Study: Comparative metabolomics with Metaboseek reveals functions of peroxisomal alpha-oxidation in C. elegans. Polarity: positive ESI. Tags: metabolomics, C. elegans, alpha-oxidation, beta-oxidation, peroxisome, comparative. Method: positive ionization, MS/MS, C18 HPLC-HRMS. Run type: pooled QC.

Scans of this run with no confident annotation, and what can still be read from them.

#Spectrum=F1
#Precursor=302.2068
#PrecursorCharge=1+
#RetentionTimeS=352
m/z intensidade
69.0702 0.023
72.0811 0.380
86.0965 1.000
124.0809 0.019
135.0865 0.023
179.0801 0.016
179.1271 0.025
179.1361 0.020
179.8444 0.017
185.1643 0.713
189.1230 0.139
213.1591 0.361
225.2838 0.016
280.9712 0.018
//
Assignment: Tentatively Ile-Val-Ala, CCC(C)C(N)C(=O)NC(C(=O)NC(C)C(=O)O)C(C)C or a related isomer (C14H27N3O4, [M+H]+). Confidence 0.51.
Peak formulas, by exact mass: 72.0811 C4H10N+ | 86.0965 C5H12N+ | 185.1643 C10H21N2O+ | 189.1230 C8H17N2O3+ | 213.1591 C11H21N2O2+ (loss of C3H7NO2)
Ranked candidates for C14H27N3O4 [M+H]+: Ile-Val-Ala, CCC(C)C(N)C(=O)NC(C(=O)NC(C)C(=O)O)C(C)C (0.24) | Val-Ile-Ala, CCC(C)C(NC(=O)C(N)C(C)C)C(=O)NC(C)C(=O)O (0.04) | Leu-Val-Ala, CC(C)CC(N)C(=O)NC(C(=O)NC(C)C(=O)O)C(C)C (0.03) | other (0.69)

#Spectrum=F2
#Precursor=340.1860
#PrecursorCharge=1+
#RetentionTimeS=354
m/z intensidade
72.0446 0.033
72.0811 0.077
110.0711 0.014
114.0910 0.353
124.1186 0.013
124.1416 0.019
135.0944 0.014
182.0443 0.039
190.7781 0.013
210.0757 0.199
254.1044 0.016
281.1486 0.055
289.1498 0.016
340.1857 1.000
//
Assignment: Ion formula probably C16H26N3O5+. Confidence 0.68.
Peak formulas, by exact mass: 72.0446 C3H6NO+ | 72.0811 C4H10N+ | 114.0910 C6H12NO+ | 182.0443 C8H8NO4+ | 210.0757 C10H12NO4+ | 281.1486 C14H21N2O4+ (loss of C2H5NO) | 340.1857 precursor

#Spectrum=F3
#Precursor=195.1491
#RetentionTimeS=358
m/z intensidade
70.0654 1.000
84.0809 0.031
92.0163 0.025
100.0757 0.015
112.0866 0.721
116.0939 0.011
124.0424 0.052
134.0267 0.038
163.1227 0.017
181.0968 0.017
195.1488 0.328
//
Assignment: Ion formula probably C11H19N2O+. Confidence 0.82.
Peak formulas, by exact mass: 70.0654 C4H8N+ | 195.1488 precursor

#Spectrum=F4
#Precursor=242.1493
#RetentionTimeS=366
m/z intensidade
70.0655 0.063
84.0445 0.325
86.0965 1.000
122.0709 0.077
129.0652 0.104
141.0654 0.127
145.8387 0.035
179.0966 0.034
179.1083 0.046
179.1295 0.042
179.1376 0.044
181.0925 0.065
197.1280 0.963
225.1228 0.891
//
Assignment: Tentatively CC(C)CC1NC(=O)C(CCC(N)=O)NC1=O or a related isomer (C11H19N3O3, [M+H]+). Confidence 0.63.
Peak formulas, by exact mass: 70.0655 C4H8N+ | 84.0445 C4H6NO+ | 86.0965 C5H12N+ | 122.0709 C6H8N3+ | 129.0652 C5H9N2O2+ | 141.0654 C6H9N2O2+ | 197.1280 C10H17N2O2+ (loss of CH3NO) | 225.1228 C11H17N2O3+ (loss of NH3)
Ranked candidates for C11H19N3O3 [M+H]+: CC(C)CC1NC(=O)C(CCC(N)=O)NC1=O (0.63) | 3-(5-butan-2-yl-3,6-dioxopiperazin-2-yl)propanamide, CCC(C)C1NC(=O)C(CCC(N)=O)NC1=O (in silico) (0.03) | other (0.34)

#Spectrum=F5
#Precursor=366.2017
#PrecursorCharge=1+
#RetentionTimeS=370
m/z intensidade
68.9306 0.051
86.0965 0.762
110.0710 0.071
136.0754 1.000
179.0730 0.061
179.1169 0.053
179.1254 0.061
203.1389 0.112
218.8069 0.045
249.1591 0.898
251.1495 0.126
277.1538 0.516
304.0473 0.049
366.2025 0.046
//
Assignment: Tentatively Tyr-Leu-Ala, CC(C)CC(NC(=O)C(N)Cc1ccc(O)cc1)C(=O)NC(C)C(=O)O or a related isomer (C18H27N3O5, [M+H]+). Confidence 0.52.
Peak formulas, by exact mass: 86.0965 C5H12N+ | 110.0710 C5H8N3+ | 136.0754 C8H10NO+ | 179.1169 C10H15N2O+ | 203.1389 C9H19N2O3+ | 249.1591 C14H21N2O2+ | 277.1538 C15H21N2O3+ (loss of C3H7NO2) | 366.2025 precursor
Ranked candidates for C18H27N3O5 [M+H]+: Tyr-Leu-Ala, CC(C)CC(NC(=O)C(N)Cc1ccc(O)cc1)C(=O)NC(C)C(=O)O (0.08) | Tyr-Ile-Ala, CCC(C)C(NC(=O)C(N)Cc1ccc(O)cc1)C(=O)NC(C)C(=O)O (0.03) | other (0.89)

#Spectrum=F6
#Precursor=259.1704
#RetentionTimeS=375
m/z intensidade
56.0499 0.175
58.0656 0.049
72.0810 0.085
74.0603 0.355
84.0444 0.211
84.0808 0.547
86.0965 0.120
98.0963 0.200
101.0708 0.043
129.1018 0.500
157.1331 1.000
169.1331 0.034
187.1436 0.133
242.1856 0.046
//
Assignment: Small ions: 86.0965 C5H12N+, 84.0808 C5H10N+, 72.0810 C4H10N+.

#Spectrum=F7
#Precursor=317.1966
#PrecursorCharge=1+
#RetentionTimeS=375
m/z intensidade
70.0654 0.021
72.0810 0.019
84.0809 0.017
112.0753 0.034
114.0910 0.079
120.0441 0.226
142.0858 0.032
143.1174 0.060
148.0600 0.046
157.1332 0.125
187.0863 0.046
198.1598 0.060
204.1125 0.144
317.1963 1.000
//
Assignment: Ion formula probably C17H25N4O2+. Confidence 0.51.
Peak formulas, by exact mass: 70.0654 C4H8N+ | 72.0810 C4H10N+ | 84.0809 C5H10N+ | 112.0753 C6H10NO+ | 114.0910 C6H12NO+ | 120.0441 C7H6NO+ | 142.0858 C7H12NO2+ | 143.1174 C7H15N2O+ | 157.1332 C8H17N2O+ | 187.0863 C11H11N2O+ | 198.1598 C10H20N3O+ | 204.1125 C11H14N3O+ | 317.1963 precursor
Ranked candidates for C17H24N4O2 [M+H]+: CC(=O)NCCCCN1CCCN2C(=O)c3ccccc3NC12 (in silico) (0.16) | other (0.84)

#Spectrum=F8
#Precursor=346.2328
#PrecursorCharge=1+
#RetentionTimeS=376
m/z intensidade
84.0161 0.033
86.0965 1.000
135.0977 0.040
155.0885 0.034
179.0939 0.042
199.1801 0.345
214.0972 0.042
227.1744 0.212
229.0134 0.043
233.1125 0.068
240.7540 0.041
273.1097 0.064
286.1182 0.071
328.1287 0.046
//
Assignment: Ion formula probably C16H32N3O5+. The call may need more than this one scan. Confidence 0.61.
Peak formulas, by exact mass: 86.0965 C5H12N+ | 199.1801 C11H23N2O+ | 227.1744 C12H23N2O2+ | 233.1125 C9H17N2O5+

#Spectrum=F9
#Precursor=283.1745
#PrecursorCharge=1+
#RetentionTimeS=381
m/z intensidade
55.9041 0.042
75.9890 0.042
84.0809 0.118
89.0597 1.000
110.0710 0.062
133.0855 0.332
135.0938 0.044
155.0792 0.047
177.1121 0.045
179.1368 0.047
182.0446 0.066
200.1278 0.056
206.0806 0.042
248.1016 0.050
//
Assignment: Small ions: 133.0855 C6H13O3+, 110.0710 C5H8N3+, 89.0597 C4H9O2+, 84.0809 C5H10N+.

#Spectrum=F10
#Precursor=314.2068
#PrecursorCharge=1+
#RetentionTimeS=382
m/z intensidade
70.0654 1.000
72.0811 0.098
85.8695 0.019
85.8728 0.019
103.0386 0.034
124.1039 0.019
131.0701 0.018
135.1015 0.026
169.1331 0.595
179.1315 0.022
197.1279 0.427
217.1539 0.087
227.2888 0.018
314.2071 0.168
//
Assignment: [M+H]+ of C15H27N3O4; probably Pro-Val-Val, CC(C)C(NC(=O)C(NC(=O)C1CCCN1)C(C)C)C(=O)O or a near isomer. Confidence 0.74.
Peak formulas, by exact mass: 70.0654 C4H8N+ | 72.0811 C4H10N+ | 169.1331 C9H17N2O+ | 197.1279 C10H17N2O2+ | 217.1539 C10H21N2O3+ (loss of C5H7NO) | 314.2071 precursor
Ranked candidates for C15H27N3O4 [M+H]+: Pro-Val-Val, CC(C)C(NC(=O)C(NC(=O)C1CCCN1)C(C)C)C(=O)O (0.74) | other (0.26)

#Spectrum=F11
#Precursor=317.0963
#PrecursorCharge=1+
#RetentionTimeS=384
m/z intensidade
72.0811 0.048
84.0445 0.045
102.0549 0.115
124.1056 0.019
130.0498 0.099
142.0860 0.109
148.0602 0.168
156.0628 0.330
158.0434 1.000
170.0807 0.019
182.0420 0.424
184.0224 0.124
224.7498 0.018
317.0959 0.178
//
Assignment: Ion C11H14N6NaO4+, likely [M+Na]+ of C11H14N6O4; structure open. Confidence 0.80.
Peak formulas, by exact mass: 72.0811 C4H10N+ | 84.0445 C4H6NO+ | 102.0549 C4H8NO2+ | 130.0498 C5H8NO3+ | 142.0860 C7H12NO2+ | 148.0602 C5H10NO4+ | 156.0628 C5H11NNaO3+ | 158.0434 C5H5N5Na+ | 182.0420 C6H9NNaO4+ | 317.0959 precursor

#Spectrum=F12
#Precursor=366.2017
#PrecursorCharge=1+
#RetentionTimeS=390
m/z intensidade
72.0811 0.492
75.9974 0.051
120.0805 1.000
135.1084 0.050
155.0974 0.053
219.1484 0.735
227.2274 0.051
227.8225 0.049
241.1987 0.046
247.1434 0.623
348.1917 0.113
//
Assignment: Ion C18H28N3O5+, likely [M+H]+ of C18H27N3O5; structure open. Confidence 0.96.
Peak formulas, by exact mass: 72.0811 C4H10N+ | 120.0805 C8H10N+ | 219.1484 C13H19N2O+ | 247.1434 C14H19N2O2+ | 348.1917 C18H26N3O4+ (loss of H2O)
Ranked candidates for C18H27N3O5 [M+H]+: Val-Phe-Thr, CC(C)C(N)C(=O)NC(Cc1ccccc1)C(=O)NC(C(=O)O)C(C)O (0.30) | Phe-Val-Thr, CC(C)C(NC(=O)C(N)Cc1ccccc1)C(=O)NC(C(=O)O)C(C)O (0.03) | other (0.67)

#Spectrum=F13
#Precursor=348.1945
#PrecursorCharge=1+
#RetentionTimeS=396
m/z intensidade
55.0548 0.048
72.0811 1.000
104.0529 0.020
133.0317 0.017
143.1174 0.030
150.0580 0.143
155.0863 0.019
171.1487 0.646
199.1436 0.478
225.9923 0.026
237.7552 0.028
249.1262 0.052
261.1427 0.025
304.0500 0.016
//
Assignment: Tentatively Val-Val-Met, CSCCC(NC(=O)C(NC(=O)C(N)C(C)C)C(C)C)C(=O)O or a related isomer (C15H29N3O4S, [M+H]+). Confidence 0.53.
Peak formulas, by exact mass: 55.0548 C4H7+ | 72.0811 C4H10N+ | 150.0580 C5H12NO2S+ | 171.1487 C9H19N2O+ | 199.1436 C10H19N2O2+ | 249.1262 C10H21N2O3S+ (loss of C5H9NO)
Ranked candidates for C15H29N3O4S [M+H]+: Val-Val-Met, CSCCC(NC(=O)C(NC(=O)C(N)C(C)C)C(C)C)C(=O)O (0.53) | other (0.47)

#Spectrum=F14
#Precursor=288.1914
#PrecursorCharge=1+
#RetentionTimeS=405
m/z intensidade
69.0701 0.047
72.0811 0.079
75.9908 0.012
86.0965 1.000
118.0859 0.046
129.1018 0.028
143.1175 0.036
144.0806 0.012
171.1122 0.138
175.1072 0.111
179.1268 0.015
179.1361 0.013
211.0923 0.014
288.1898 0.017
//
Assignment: Tentatively Ile-Gly-Val, CCC(C)C(N)C(=O)NCC(=O)NC(C(=O)O)C(C)C or a related isomer (C13H25N3O4, [M+H]+). Confidence 0.57.
Peak formulas, by exact mass: 69.0701 C5H9+ | 72.0811 C4H10N+ | 86.0965 C5H12N+ | 118.0859 C5H12NO2+ | 171.1122 C8H15N2O2+ | 175.1072 C7H15N2O3+ | 288.1898 precursor
Ranked candidates for C13H25N3O4 [M+H]+: Ile-Gly-Val, CCC(C)C(N)C(=O)NCC(=O)NC(C(=O)O)C(C)C (0.57) | Leu-Gly-Val, CC(C)CC(N)C(=O)NCC(=O)NC(C(=O)O)C(C)C (0.06) | other (0.37)

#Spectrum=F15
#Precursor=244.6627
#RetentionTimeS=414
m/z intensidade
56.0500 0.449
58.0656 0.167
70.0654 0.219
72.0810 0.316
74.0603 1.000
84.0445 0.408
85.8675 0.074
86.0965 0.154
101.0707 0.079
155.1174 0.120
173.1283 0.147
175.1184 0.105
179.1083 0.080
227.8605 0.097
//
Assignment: Unassigned.

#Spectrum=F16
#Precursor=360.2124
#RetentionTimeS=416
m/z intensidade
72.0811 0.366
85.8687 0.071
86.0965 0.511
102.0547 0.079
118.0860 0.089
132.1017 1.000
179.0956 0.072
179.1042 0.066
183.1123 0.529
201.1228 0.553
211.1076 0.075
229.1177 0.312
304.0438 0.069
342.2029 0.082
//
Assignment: Tentatively Glu-Val-Leu, CC(C)CC(NC(=O)C(NC(=O)C(N)CCC(=O)O)C(C)C)C(=O)O or a related isomer (C16H29N3O6, [M+H]+). Confidence 0.52.
Peak formulas, by exact mass: 72.0811 C4H10N+ | 86.0965 C5H12N+ | 102.0547 C4H8NO2+ | 118.0860 C5H12NO2+ | 132.1017 C6H14NO2+ | 183.1123 C9H15N2O2+ | 201.1228 C9H17N2O3+ | 211.1076 C10H15N2O3+ | 229.1177 C10H17N2O4+
Ranked candidates for C16H29N3O6 [M+H]+: Glu-Val-Leu, CC(C)CC(NC(=O)C(NC(=O)C(N)CCC(=O)O)C(C)C)C(=O)O (0.36) | Glu-Val-Ile, CCC(C)C(NC(=O)C(NC(=O)C(N)CCC(=O)O)C(C)C)C(=O)O (0.05) | other (0.59)

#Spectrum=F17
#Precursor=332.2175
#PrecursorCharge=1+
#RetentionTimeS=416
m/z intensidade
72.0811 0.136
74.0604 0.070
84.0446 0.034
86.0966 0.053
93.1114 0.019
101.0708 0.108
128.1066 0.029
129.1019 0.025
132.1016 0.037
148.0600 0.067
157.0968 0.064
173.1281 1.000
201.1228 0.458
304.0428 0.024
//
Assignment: Ion C15H30N3O5+, likely [M+H]+ of C15H29N3O5; structure open. Confidence 0.98.
Peak formulas, by exact mass: 72.0811 C4H10N+ | 74.0604 C3H8NO+ | 86.0966 C5H12N+ | 101.0708 C4H9N2O+ | 148.0600 C5H10NO4+ | 157.0968 C7H13N2O2+ | 173.1281 C8H17N2O2+ | 201.1228 C9H17N2O3+
Ranked candidates for C15H29N3O5 [M+H]+: Thr-Val-Leu, CC(C)CC(NC(=O)C(NC(=O)C(N)C(C)O)C(C)C)C(=O)O (0.21) | Thr-Val-Ile, CCC(C)C(NC(=O)C(NC(=O)C(N)C(C)O)C(C)C)C(=O)O (0.09) | other (0.70)

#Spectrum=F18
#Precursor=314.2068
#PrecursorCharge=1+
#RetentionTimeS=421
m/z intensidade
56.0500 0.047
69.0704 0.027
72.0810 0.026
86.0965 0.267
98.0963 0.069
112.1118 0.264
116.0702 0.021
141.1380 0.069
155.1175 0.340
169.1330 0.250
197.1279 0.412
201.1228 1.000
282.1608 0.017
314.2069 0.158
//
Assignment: Ion C15H28N3O4+, likely [M+H]+ of C15H27N3O4; structure open. Likely class: Carboxylic acids and derivatives. Confidence 0.77.
Peak formulas, by exact mass: 56.0500 C3H6N+ | 86.0965 C5H12N+ | 98.0963 C6H12N+ | 112.1118 C7H14N+ | 141.1380 C8H17N2+ | 155.1175 C8H15N2O+ | 169.1330 C9H17N2O+ | 197.1279 C10H17N2O2+ | 201.1228 C9H17N2O3+ | 314.2069 precursor

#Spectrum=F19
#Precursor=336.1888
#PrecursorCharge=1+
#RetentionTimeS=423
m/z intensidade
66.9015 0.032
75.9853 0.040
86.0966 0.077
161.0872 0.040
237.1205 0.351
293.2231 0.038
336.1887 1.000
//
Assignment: Ion formula probably C15H27N3NaO4+. Confidence 0.74.
Peak formulas, by exact mass: 86.0966 C5H12N+ | 237.1205 C10H18N2NaO3+ (loss of C5H9NO) | 336.1887 precursor
Ranked candidates for C15H27N3O4 [M+Na]+: Pro-Val-Val, CC(C)C(NC(=O)C(NC(=O)C1CCCN1)C(C)C)C(=O)O (0.20) | other (0.80)

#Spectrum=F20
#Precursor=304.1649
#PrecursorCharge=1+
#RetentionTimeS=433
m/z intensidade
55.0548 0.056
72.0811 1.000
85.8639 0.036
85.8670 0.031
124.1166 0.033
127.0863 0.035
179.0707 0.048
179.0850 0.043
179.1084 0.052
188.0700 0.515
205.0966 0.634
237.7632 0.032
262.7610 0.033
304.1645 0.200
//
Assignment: [M+H]+ of C16H21N3O3; probably Val-trp, CC(C)C(N)C(=O)NC(Cc1c[nH]c2ccccc12)C(=O)O or a near isomer. Confidence 0.86.
Peak formulas, by exact mass: 55.0548 C4H7+ | 72.0811 C4H10N+ | 179.0707 C10H11O3+ | 179.0850 C14H11+ | 188.0700 C11H10NO2+ | 205.0966 C11H13N2O2+ (loss of C5H9NO) | 304.1645 precursor
Ranked candidates for C16H21N3O3 [M+H]+: Val-trp, CC(C)C(N)C(=O)NC(Cc1c[nH]c2ccccc12)C(=O)O (0.86) | other (0.14)

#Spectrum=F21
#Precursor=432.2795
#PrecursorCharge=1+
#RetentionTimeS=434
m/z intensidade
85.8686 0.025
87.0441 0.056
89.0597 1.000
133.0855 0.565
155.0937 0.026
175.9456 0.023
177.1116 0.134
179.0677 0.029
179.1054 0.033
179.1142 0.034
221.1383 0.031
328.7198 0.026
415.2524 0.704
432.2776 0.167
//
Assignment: Likely Nonaethylene glycol, OCCOCCOCCOCCOCCOCCOCCOCCOCCO (C18H38O10, [M+NH4]+). Confidence 0.86.
Peak formulas, by exact mass: 87.0441 C4H7O2+ | 89.0597 C4H9O2+ from *CCOCCO | 133.0855 C6H13O3+ from *CCOCCOCCO | 177.1116 C8H17O4+ from *CCOCCOCCOCCO | 415.2524 C18H39O10+ (loss of NH3) | 432.2776 precursor
Ranked candidates for C18H38O10 [M+NH4]+: Nonaethylene glycol, OCCOCCOCCOCCOCCOCCOCCOCCOCCO (0.86) | other (0.14)

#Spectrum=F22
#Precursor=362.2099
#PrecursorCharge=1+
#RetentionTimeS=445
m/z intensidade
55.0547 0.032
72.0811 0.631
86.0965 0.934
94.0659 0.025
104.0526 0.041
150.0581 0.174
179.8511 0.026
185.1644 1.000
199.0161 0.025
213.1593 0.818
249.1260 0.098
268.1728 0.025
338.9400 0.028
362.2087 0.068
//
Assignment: Ion C16H32N3O4S+, likely [M+H]+ of C16H31N3O4S; structure open. Confidence 0.99.
Peak formulas, by exact mass: 72.0811 C4H10N+ | 86.0965 C5H12N+ | 104.0526 C4H10NS+ | 150.0581 C5H12NO2S+ | 185.1644 C10H21N2O+ | 213.1593 C11H21N2O2+ | 249.1260 C10H21N2O3S+ | 362.2087 precursor
Ranked candidates for C16H31N3O4S [M+H]+: Ile-Val-Met, CCC(C)C(N)C(=O)NC(C(=O)NC(CCSC)C(=O)O)C(C)C (0.19) | Leu-Val-Met, CSCCC(NC(=O)C(NC(=O)C(N)CC(C)C)C(C)C)C(=O)O (0.05) | Val-Ile-Met, CCC(C)C(NC(=O)C(N)C(C)C)C(=O)NC(CCSC)C(=O)O (0.04) | other (0.72)

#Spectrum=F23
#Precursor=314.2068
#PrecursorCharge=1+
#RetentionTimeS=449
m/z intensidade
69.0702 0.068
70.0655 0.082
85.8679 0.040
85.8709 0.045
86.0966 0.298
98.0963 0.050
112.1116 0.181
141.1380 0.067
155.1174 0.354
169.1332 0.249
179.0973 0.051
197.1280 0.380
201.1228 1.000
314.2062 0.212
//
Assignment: Ion C15H28N3O4+, likely [M+H]+ of C15H27N3O4; structure open. Likely class: Carboxylic acids and derivatives. Confidence 0.75.
Peak formulas, by exact mass: 69.0702 C5H9+ | 70.0655 C4H8N+ | 86.0966 C5H12N+ | 98.0963 C6H12N+ | 112.1116 C7H14N+ | 141.1380 C8H17N2+ | 155.1174 C8H15N2O+ | 169.1332 C9H17N2O+ | 197.1280 C10H17N2O2+ | 201.1228 C9H17N2O3+ | 314.2062 precursor

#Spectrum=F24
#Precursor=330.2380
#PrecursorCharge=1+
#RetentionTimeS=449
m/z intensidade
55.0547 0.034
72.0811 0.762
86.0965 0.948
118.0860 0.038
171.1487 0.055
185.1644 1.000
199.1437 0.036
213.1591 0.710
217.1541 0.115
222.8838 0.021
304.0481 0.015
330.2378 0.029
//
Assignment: Tentatively Val-Val-Ile, CCC(C)C(NC(=O)C(NC(=O)C(N)C(C)C)C(C)C)C(=O)O or a related isomer (C16H31N3O4, [M+H]+). Confidence 0.52.
Peak formulas, by exact mass: 72.0811 C4H10N+ | 86.0965 C5H12N+ | 171.1487 C9H19N2O+ | 185.1644 C10H21N2O+ | 213.1591 C11H21N2O2+ | 217.1541 C10H21N2O3+ | 330.2378 precursor
Ranked candidates for C16H31N3O4 [M+H]+: Val-Val-Ile, CCC(C)C(NC(=O)C(NC(=O)C(N)C(C)C)C(C)C)C(=O)O (0.21) | Val-Ile-Val, CCC(C)C(NC(=O)C(N)C(C)C)C(=O)NC(C(=O)O)C(C)C (0.13) | other (0.66)

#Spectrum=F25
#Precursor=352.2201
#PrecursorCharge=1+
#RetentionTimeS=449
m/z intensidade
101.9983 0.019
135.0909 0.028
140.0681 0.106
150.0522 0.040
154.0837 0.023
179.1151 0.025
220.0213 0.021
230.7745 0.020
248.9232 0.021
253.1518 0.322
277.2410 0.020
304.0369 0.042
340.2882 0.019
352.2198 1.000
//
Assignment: Ion formula probably C16H31N3NaO4+. Confidence 0.70.
Peak formulas, by exact mass: 135.0909 C8H11N2+ | 140.0681 C5H11NNaO2+ | 150.0522 C6H9NNaO2+ | 154.0837 C6H13NNaO2+ | 179.1151 C8H16N2NaO+ | 253.1518 C11H22N2NaO3+ (loss of C5H9NO) | 352.2198 precursor
Ranked candidates for C16H31N3O4 [M+Na]+: Ile-Val-Val, CCC(C)C(N)C(=O)NC(C(=O)NC(C(=O)O)C(C)C)C(C)C (0.06) | Val-Ile-Val, CCC(C)C(NC(=O)C(N)C(C)C)C(=O)NC(C(=O)O)C(C)C (0.05) | Val-Leu-Val, CC(C)CC(NC(=O)C(N)C(C)C)C(=O)NC(C(=O)O)C(C)C (0.05) | CCCC(NC(=O)C(N)C(C)CC)C(=O)NC(C(=O)O)C(C)C (in silico) (0.03) | other (0.81)

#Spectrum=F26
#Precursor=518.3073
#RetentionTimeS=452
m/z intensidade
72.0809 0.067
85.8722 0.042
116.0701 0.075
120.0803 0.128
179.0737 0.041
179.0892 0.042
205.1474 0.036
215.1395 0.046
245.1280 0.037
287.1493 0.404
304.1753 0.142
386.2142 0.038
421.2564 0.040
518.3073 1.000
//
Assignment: Ion formula probably C25H40N7O5+. Confidence 0.56.
Peak formulas, by exact mass: 72.0809 C4H10N+ | 116.0701 C5H10NO2+ | 120.0803 C8H10N+ | 215.1395 C10H19N2O3+ | 245.1280 C14H17N2O2+ | 287.1493 C15H19N4O2+ | 304.1753 C15H22N5O2+ | 386.2142 C15H28N7O5+ | 518.3073 precursor

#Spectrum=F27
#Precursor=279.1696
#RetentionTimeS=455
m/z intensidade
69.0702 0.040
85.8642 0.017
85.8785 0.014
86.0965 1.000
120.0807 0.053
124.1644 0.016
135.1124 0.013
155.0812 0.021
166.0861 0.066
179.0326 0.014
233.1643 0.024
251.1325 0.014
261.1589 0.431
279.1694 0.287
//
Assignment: [M+H]+ of C15H22N2O3; probably H-Ile-Phe, CCC(C)C(N)C(=O)NC(Cc1ccccc1)C(=O)O or a near isomer. Confidence 0.70.
Peak formulas, by exact mass: 86.0965 C5H12N+ | 120.0807 C8H10N+ | 166.0861 C9H12NO2+ | 261.1589 C15H21N2O2+ (loss of H2O) | 279.1694 precursor
Ranked candidates for C15H22N2O3 [M+H]+: H-Ile-Phe, CCC(C)C(N)C(=O)NC(Cc1ccccc1)C(=O)O (0.34) | H-Leu-Phe-OH, CC(C)CC(N)C(=O)NC(Cc1ccccc1)C(=O)O (0.22) | other (0.44)

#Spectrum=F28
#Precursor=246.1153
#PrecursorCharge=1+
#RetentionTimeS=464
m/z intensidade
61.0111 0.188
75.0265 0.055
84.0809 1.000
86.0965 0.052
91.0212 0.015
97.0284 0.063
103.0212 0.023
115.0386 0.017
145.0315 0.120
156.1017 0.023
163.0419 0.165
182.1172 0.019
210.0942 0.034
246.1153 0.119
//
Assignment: Ion C11H20NO3S+, likely [M+H]+ of C11H19NO3S; structure open. Confidence 0.71.
Peak formulas, by exact mass: 61.0111 C2H5S+ | 75.0265 C3H7S+ | 84.0809 C5H10N+ | 86.0965 C5H12N+ | 97.0284 C5H5O2+ | 145.0315 C6H9O2S+ | 163.0419 C6H11O3S+ (loss of C5H9N) | 246.1153 precursor

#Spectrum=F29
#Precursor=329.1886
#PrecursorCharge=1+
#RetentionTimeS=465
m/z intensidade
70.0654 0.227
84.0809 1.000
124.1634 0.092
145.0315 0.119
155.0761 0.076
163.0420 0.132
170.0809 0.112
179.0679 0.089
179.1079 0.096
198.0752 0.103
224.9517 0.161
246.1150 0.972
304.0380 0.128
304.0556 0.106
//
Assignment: Candidate ion formulas, none certain: C16H29N2O3S+, score 0.60. If right, neutral C16H28N2O3S, [M+H]+. Assuming C16H29N2O3S+: main product ions: 246.1150 C11H20NO3S+, 170.0809 C8H12NO3+, 163.0420 C6H11O3S+, 145.0315 C6H9O2S+, 84.0809 C5H10N+, 70.0654 C4H8N+.
